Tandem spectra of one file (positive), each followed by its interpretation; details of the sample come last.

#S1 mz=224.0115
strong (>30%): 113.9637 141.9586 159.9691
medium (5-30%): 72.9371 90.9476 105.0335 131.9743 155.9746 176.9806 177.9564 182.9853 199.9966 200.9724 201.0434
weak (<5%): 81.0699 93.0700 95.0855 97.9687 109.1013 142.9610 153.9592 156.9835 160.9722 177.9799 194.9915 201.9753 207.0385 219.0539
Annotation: Likely inorganic or metal-containing ion. Estimated probability 0.80. tR 2.3 min.

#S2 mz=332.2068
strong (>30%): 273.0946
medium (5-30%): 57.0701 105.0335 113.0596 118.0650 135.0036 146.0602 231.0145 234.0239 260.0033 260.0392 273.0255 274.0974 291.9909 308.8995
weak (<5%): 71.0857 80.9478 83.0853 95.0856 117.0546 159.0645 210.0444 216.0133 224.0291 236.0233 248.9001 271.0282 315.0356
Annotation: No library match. No confident formula. Small ions: 118.0650 C8H8N+, 113.0596 C6H9O2+, 57.0701 C4H9+. tR 2.3 min.

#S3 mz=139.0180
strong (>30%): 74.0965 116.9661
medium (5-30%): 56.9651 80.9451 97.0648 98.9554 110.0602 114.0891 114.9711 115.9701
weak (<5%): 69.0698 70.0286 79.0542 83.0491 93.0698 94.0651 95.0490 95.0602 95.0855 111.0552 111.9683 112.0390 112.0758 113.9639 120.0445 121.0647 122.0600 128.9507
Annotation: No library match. No confident formula. tR 2.3 min.

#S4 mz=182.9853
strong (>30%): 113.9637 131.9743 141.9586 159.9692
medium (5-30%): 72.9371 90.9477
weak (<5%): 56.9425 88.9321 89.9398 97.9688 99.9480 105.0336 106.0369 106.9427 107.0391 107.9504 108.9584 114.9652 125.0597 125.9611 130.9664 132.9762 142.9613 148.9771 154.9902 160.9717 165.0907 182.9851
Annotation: Likely inorganic or metal-containing ion. Estimated probability 0.80. tR 2.3 min.

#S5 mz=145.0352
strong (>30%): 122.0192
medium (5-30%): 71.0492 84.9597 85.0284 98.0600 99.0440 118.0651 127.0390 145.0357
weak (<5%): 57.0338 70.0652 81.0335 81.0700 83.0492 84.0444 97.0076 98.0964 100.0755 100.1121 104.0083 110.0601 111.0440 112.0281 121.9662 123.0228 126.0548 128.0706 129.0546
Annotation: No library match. No confident formula. Small ions: 99.0440 C5H7O2+, 85.0284 C4H5O2+, 71.0492 C4H7O+. tR 2.3 min.

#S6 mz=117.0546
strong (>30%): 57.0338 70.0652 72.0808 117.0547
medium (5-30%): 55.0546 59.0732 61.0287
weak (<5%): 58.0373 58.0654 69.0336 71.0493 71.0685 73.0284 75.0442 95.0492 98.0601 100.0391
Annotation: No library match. No confident formula. Losses from the precursor: C2H4O2 to 57.0338. Small ions: 61.0287 C2H5O2+, 57.0338 C3H5O+, 55.0546 C4H7+. tR 2.3 min.

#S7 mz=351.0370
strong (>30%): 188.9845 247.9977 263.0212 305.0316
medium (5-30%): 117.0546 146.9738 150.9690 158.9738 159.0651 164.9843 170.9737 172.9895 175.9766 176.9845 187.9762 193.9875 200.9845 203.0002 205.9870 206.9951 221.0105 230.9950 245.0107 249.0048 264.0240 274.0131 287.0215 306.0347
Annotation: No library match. Tentative formulas, best first: C10H18NaO8P2+ (97% of fragment height). Losses from the precursor: CH2O2 to 305.0316, CH2O2 + H2O to 287.0215, C6H10O5 to 188.9845. Small ions: 117.0546 C5H9O3+. tR 2.3 min.

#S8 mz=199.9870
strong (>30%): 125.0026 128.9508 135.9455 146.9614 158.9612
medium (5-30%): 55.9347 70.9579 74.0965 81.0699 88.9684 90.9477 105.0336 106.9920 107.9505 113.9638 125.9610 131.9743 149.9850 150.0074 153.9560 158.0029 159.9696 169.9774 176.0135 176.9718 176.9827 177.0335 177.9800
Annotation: Reads as iron adduct ion (FeC5H8N2O3+). Estimated probability 0.95. tR 2.3 min.

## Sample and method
Source: Baboon
Mass spectrometer: Q Exactive
Study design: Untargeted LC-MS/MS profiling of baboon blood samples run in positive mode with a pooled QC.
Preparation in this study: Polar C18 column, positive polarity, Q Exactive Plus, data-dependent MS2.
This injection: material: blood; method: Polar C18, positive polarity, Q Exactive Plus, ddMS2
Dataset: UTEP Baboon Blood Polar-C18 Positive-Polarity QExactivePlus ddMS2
